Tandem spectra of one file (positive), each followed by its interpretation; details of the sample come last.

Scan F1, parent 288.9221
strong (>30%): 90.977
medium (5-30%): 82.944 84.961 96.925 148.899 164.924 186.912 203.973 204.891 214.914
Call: Likely inorganic or metal-containing ion. Observed at 0.2 min.

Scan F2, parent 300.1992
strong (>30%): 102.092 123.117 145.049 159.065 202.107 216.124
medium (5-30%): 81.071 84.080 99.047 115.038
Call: Probably not a sample metabolite as such: magnesium adduct ion, MgC12H31NO4Na+. Observed at 3.5 min.

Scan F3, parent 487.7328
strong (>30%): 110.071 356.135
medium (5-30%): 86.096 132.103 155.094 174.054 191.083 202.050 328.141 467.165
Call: Fragments with one fitting formula: 110.071 C5H8N3+, 86.096 C5H12N+. Possible markers: 110.071 (histidine immonium), 86.096 (leucine or isoleucine immonium). Observed at 3.9 min.

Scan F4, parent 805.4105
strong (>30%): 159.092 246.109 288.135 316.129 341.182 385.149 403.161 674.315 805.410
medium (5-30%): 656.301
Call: [M+H]+ of C37H56N8O12; a weak lead is CC(C)CC(NC(=O)C(C)NC(=O)C(CO)NC(=O)C(CC(C)C)NC(=O)C(Cc1c[nH]c2ccccc12)NC(=O)C(CCC(=O)O)NC(=O)C(N)CO)C(=O)O or something close to it. Class: Polypeptides. Observed at 4.2 min.

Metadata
Source: Homo sapiens
Acquired on: maXis
Preparation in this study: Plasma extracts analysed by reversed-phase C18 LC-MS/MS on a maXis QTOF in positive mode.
Sample: method: C18 reversed phase, positive mode, maXis QTOF; material: blood plasma
Project: ONR - Human-Plasma - QTOF
